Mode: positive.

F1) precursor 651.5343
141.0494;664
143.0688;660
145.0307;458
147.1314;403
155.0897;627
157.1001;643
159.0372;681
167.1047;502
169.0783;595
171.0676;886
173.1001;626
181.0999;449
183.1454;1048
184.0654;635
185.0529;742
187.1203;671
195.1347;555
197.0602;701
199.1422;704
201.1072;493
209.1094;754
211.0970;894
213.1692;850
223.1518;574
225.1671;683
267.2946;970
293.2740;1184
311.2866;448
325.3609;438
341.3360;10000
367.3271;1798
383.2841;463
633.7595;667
Composition C43H71O4+; not identified further. This scan alone may not settle the call. Some main peaks are unassigned, so the spectrum may be mixed. It comes off at 49.6 min.

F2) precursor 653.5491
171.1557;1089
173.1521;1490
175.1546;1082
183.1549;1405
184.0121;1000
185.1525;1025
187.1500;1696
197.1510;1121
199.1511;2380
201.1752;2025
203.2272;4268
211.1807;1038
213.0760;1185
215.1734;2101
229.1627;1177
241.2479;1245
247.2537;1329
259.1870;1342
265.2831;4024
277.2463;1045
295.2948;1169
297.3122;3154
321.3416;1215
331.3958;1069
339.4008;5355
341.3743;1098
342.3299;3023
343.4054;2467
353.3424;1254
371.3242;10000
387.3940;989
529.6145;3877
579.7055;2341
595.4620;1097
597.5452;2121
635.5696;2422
Composition C43H73O4+; not identified further. This scan alone may not settle the call. Some main peaks are unassigned, so the spectrum may be mixed. It comes off at 49.7 min.

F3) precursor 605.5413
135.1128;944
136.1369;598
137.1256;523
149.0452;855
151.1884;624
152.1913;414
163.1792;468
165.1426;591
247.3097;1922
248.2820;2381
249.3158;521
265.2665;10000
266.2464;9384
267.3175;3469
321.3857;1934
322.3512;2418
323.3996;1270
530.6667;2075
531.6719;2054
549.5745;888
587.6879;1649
Ion formula probably C39H71O4+. What was isolated is the M+2 isotope of that ion. It comes off at 49.8 min.

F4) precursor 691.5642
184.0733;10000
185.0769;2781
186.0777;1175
Ion formula probably C38H78N2O6P+. What was isolated is the M+2 isotope of that ion. (p = 0.50). It comes off at 49.9 min.

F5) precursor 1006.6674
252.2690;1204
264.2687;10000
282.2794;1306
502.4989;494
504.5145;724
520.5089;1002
Tentatively iGb3Cer d18:1/16:0, CCCCCCCCCCCCCC=CC(O)C(COC1OC(CO)C(OC2OC(CO)C(O)C(OC3OC(CO)C(O)C(O)C3O)C2O)C(O)C1O)NC(=O)CCCCCCCCCCCCCCC or a related isomer (C52H97NO18, [M+H-H2O]+). Likely class: Sphingolipids. (p = 0.53). It comes off at 50.0 min.
Possible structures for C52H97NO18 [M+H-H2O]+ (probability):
- CCCCCCCCCCCCCC=CC(O)C(COC1OC(CO)C(OC2OC(CO)C(OC3OC(CO)C(O)C(O)C3O)C(O)C2O)C(O)C1O)NC(=O)CCCCCCCCCCCCCCC 0.24
- iGb3Cer d18:1/16:0, CCCCCCCCCCCCCC=CC(O)C(COC1OC(CO)C(OC2OC(CO)C(O)C(OC3OC(CO)C(O)C(O)C3O)C2O)C(O)C1O)NC(=O)CCCCCCCCCCCCCCC 0.06
- CCCCCCCCCCCCCC=CC(O)C(COC1OC(COC2OC(COC3OC(CO)C(O)C(O)C3O)C(O)C(O)C2O)C(O)C(O)C1O)NC(=O)CCCCCCCCCCCCCCC 0.04
- not listed 0.66
Peak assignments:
- 252.2690 = C17H34N+
- 264.2687 = C18H34N+
- 282.2794 = C18H36NO+
- 502.4989 = C34H64NO+
- 504.5145 = C34H66NO+

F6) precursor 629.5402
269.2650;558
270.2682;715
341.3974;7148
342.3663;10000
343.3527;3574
Ion formula probably C41H71O4+. What was isolated is the M+2 isotope of that ion. It comes off at 50.3 min.

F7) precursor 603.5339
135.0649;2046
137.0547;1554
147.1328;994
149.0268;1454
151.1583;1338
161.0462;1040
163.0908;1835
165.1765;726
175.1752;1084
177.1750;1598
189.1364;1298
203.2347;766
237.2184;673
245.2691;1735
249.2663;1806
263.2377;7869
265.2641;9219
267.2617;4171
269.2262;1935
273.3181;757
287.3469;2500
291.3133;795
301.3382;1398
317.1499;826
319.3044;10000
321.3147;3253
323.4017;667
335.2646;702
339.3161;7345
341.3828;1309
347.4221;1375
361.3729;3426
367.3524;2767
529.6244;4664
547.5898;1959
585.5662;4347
Ion formula probably C39H71O4+. It comes off at 50.5 min.

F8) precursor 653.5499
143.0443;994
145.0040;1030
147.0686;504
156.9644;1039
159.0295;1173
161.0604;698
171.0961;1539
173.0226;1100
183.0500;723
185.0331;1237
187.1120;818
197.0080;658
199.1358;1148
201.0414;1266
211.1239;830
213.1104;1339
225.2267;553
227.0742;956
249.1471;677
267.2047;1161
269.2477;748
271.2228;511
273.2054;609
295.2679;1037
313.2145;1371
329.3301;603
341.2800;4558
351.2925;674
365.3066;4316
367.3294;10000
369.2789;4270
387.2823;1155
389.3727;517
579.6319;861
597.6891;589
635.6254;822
Composition C43H73O4+; not identified further. This scan alone may not settle the call. Some main peaks are unassigned, so the spectrum may be mixed. It comes off at 50.8 min.

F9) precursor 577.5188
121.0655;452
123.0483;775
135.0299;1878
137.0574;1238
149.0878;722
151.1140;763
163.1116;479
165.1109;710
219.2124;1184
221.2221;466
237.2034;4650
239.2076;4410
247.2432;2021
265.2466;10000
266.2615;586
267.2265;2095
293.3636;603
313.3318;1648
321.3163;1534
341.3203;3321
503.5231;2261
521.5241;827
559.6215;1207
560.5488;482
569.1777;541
Ion formula probably C37H69O4+. It comes off at 50.9 min.

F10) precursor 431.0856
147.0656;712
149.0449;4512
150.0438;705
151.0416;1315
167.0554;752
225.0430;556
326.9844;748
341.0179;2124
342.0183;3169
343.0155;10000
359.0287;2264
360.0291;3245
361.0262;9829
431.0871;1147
Reads as metal adduct ion. (p = 0.54). It comes off at 51.0 min.

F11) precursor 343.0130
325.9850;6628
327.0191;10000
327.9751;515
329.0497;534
Candidate ion formulas, none certain: C8H8N4NaO10+ (72% of fragment height). It comes off at 51.1 min.

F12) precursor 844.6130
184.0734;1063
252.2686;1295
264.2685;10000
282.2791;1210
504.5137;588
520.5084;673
Probably Hex2Cer 34:1;O2, C46H87NO13, as [M+H-H2O]+. (p = 0.77). It comes off at 51.4 min.
Peak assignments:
- 184.0734 = C9H12O4+•
- 252.2686 = C17H34N+
- 264.2685 = C18H34N+
- 282.2791 = C18H36NO+
- 504.5137 = C34H66NO+
- 520.5084 = C34H66NO2+

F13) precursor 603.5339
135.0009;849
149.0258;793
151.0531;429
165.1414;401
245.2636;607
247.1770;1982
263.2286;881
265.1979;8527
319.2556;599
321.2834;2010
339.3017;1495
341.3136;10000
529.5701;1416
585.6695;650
Ion formula probably C39H71O4+. Some main peaks are unassigned, so the spectrum may be mixed. It comes off at 51.5 min.

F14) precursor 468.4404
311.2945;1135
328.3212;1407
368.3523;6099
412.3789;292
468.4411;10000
Tentatively CCCCCCCCCCCCCCCCCC(=O)OCCN1C(C)(C)CC(O)CC1(C)C or a related isomer (C29H57NO3, [M+H]+). (p = 0.52). It comes off at 51.9 min.
Possible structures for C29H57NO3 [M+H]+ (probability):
- CCCCCCCCCCCCCCCCCC(=O)OCCN1C(C)(C)CC(O)CC1(C)C 0.40
- not listed 0.60
Peak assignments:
- 311.2945 = C20H39O2+ loss of C9H19NO
- 328.3212 = C20H42NO2+ loss of C9H16O
- 368.3523 = C23H46NO2+ loss of C6H12O
- 412.3789 = C25H50NO3+ loss of C4H8
- 468.4411 = C29H58NO3+ (precursor)

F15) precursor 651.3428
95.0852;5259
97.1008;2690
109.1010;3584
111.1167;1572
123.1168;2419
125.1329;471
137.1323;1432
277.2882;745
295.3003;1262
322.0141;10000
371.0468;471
Candidate ion formulas, none certain: C40H47N2O6+ (82% of fragment height). Small ions: 137.1323 C10H17+, 123.1168 C9H15+, 111.1167 C8H15+, 109.1010 C8H13+, 97.1008 C7H13+, 95.0852 C7H11+. It comes off at 52.3 min.

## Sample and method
Organism: Homo sapiens
MS platform: LTQ Orbitrap Velos
Preparation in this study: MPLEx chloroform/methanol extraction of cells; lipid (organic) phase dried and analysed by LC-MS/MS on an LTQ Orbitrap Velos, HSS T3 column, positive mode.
Treatment: mock infection (no virus)
Method: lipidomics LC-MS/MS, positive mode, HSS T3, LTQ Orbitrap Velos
Time: 48 h
Material: primary lung fibroblasts
Title: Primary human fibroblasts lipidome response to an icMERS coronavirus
